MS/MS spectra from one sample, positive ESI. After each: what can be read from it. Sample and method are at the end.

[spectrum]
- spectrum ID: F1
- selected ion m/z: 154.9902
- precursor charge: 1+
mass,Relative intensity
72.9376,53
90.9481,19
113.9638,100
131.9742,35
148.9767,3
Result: Reads as inorganic or metal-containing ion. Confidence 0.80. Eluted at 2.0 min.

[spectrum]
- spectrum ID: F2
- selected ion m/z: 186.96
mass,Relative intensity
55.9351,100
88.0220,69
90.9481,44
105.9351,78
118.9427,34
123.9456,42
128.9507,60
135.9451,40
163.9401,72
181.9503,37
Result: Reads as inorganic or metal-containing ion. Confidence 0.80. Eluted at 2.0 min.

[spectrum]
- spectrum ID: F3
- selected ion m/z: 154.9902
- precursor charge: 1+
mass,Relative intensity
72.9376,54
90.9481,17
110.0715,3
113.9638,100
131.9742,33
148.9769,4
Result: Reads as inorganic or metal-containing ion. Confidence 0.80. Eluted at 2.0 min.

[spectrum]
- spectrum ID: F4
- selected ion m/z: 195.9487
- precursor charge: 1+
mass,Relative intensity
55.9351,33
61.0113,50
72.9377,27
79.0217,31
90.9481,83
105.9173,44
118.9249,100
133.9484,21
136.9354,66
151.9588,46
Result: Reads as inorganic or metal-containing ion. Confidence 0.80. Eluted at 1.9 min.

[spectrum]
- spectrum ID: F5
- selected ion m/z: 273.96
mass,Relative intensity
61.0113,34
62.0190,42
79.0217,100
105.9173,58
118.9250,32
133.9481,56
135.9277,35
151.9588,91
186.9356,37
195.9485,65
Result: Reads as inorganic or metal-containing ion. Confidence 0.80. Eluted at 2.0 min.

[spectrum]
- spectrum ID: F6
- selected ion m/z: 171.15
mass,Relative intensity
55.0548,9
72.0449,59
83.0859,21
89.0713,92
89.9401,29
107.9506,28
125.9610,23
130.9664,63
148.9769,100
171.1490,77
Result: By mass alone: 89.0713 C3H9N2O+, 83.0859 C6H11+, 72.0449 C3H6NO+, 55.0548 C4H7+. No confident formula. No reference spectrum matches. Eluted at 2.0 min.

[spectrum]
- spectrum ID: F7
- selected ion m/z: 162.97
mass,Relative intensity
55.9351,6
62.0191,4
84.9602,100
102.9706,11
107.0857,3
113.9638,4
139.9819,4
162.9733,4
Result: Reads as inorganic or metal-containing ion. Confidence 0.80. Eluted at 1.9 min.

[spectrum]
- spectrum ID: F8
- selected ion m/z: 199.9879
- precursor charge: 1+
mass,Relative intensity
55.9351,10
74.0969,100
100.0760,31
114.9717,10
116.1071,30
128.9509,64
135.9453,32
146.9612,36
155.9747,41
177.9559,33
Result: Reads as iron adduct ion (FeC5H8N2O3+). Confidence 0.96. Eluted at 2.1 min.

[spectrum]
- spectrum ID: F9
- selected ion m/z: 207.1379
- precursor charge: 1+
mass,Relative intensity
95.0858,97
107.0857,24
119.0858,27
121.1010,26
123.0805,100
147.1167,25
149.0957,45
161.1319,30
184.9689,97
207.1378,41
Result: By mass alone: 123.0805 C8H11O+, 119.0858 C9H11+, 107.0857 C8H11+, 95.0858 C7H11+. No confident formula. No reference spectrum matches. Eluted at 2.0 min.

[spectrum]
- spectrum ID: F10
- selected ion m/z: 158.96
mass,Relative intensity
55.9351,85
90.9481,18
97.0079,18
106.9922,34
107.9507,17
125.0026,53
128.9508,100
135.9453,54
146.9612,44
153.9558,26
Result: Reads as inorganic or metal-containing ion. Confidence 0.80. Eluted at 1.9 min.

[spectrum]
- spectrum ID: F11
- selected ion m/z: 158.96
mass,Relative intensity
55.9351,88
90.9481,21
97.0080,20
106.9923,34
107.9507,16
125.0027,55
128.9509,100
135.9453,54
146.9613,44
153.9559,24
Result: Reads as inorganic or metal-containing ion. Confidence 0.80. Eluted at 1.9 min.

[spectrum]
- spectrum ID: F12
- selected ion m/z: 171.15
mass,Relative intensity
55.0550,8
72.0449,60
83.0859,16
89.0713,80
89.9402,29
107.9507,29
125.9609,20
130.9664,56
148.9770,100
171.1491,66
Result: By mass alone: 89.0713 C3H9N2O+, 83.0859 C6H11+, 72.0449 C3H6NO+. No confident formula. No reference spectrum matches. Eluted at 2.0 min.

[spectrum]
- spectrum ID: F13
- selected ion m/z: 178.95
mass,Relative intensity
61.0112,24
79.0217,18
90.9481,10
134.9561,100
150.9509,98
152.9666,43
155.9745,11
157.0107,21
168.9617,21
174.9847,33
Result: Reads as inorganic or metal-containing ion. Confidence 0.80. Eluted at 1.9 min.

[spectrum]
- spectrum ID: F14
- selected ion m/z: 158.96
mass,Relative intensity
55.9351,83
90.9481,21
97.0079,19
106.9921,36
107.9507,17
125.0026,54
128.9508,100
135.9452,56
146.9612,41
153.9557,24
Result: Reads as inorganic or metal-containing ion. Confidence 0.80. Eluted at 2.0 min.

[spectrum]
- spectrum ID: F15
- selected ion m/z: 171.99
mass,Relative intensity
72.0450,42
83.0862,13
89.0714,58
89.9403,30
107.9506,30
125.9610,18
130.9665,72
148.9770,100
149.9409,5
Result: Reads as inorganic or metal-containing ion. Confidence 0.80. Eluted at 1.9 min.

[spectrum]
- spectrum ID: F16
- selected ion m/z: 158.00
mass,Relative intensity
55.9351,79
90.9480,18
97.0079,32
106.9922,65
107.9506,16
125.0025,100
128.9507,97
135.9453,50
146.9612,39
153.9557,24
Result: Reads as inorganic or metal-containing ion. Confidence 0.80. Eluted at 2.0 min.

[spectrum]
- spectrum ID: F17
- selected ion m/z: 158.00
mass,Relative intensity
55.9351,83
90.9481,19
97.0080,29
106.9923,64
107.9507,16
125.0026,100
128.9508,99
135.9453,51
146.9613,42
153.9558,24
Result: Reads as inorganic or metal-containing ion. Confidence 0.80. Eluted at 1.9 min.

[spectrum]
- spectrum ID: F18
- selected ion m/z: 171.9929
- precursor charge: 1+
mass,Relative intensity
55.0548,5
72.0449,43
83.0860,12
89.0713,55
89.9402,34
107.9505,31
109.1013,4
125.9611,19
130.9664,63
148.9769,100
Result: Reads as inorganic or metal-containing ion. Confidence 0.80. Eluted at 2.0 min.

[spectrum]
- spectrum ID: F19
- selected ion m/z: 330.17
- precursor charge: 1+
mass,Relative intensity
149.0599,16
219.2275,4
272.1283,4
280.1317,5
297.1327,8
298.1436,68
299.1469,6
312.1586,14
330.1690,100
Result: No confident formula. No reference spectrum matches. Eluted at 2.0 min.

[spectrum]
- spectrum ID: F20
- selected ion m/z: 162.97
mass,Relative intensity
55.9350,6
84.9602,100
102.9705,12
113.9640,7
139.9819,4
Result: Reads as inorganic or metal-containing ion. Confidence 0.80. Eluted at 2.1 min.

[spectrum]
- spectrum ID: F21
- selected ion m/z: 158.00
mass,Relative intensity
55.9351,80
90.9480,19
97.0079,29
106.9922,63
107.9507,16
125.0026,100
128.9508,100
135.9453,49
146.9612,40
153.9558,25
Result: Reads as inorganic or metal-containing ion. Confidence 0.80. Eluted at 2.0 min.

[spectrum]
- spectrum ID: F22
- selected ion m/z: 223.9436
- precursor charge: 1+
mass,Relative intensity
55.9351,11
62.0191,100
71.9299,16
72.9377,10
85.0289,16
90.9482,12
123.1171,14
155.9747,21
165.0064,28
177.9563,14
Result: Reads as inorganic or metal-containing ion. Confidence 0.80. Eluted at 1.9 min.

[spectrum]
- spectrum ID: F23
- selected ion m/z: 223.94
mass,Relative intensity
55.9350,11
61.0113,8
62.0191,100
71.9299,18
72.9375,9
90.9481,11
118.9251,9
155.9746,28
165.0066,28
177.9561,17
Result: Reads as inorganic or metal-containing ion. A better scan would help confirm this. Confidence 0.78. Eluted at 2.0 min.

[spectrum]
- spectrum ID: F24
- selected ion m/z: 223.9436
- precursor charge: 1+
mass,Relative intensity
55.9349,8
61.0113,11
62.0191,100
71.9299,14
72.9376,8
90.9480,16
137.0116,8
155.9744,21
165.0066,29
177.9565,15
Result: Reads as inorganic or metal-containing ion. Confidence 0.80. Eluted at 2.0 min.

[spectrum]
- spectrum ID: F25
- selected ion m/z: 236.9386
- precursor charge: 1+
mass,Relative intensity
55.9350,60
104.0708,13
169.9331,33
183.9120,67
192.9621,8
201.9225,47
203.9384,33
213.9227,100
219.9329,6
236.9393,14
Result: Reads as inorganic or metal-containing ion. Confidence 0.80. Eluted at 2.1 min.

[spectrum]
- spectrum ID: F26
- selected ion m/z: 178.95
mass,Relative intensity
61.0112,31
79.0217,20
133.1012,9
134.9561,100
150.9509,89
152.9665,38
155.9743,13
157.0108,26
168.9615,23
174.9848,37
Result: Reads as inorganic or metal-containing ion. Confidence 0.80. Eluted at 2.1 min.

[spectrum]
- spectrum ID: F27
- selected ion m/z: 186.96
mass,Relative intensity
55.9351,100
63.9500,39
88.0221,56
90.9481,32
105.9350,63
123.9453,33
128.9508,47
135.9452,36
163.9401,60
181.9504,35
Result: Reads as inorganic or metal-containing ion. Confidence 0.80. Eluted at 1.9 min.

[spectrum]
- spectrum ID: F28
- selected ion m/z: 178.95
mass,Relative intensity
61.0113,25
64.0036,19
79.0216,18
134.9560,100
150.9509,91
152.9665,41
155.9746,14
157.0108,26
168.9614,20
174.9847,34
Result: Reads as inorganic or metal-containing ion. Confidence 0.80. Eluted at 2.0 min.

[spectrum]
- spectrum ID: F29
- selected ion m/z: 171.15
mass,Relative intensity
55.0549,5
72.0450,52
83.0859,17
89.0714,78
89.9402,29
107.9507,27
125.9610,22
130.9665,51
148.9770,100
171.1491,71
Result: By mass alone: 89.0714 C3H9N2O+, 83.0859 C6H11+, 72.0450 C3H6NO+. No confident formula. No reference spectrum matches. Eluted at 1.9 min.

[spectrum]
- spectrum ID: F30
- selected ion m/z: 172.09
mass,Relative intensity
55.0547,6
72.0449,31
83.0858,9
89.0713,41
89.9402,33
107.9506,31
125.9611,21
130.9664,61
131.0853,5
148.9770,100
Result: By mass alone: 83.0858 C6H11+, 55.0547 C4H7+. No confident formula. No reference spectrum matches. Eluted at 2.0 min.

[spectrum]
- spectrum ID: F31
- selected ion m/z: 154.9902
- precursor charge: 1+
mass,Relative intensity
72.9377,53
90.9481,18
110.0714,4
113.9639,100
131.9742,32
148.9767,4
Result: Reads as inorganic or metal-containing ion. Confidence 0.80. Eluted at 1.9 min.

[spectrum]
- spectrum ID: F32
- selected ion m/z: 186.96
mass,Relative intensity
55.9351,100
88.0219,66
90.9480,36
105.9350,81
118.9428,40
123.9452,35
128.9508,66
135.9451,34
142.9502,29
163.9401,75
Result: Reads as inorganic or metal-containing ion. Confidence 0.80. Eluted at 2.0 min.

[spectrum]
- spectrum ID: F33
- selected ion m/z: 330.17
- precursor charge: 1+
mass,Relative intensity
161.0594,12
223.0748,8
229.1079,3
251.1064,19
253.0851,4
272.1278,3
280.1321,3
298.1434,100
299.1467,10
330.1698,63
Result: No confident formula. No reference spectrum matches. Eluted at 2.0 min.

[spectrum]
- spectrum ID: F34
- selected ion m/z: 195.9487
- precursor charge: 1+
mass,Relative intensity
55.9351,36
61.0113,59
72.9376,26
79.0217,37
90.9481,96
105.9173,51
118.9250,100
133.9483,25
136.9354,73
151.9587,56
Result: Reads as inorganic or metal-containing ion. Confidence 0.80. Eluted at 2.1 min.

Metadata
Source: Euphorbiaceae
Instrument: Q-Exactive Plus
Preparation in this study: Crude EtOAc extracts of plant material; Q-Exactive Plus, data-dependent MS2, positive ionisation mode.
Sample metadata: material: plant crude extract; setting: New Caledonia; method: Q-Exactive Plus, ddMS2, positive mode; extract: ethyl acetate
Title: New Caledonian Euphorbiaceae part1
Keywords: euphorbiaceae, new-caledonia
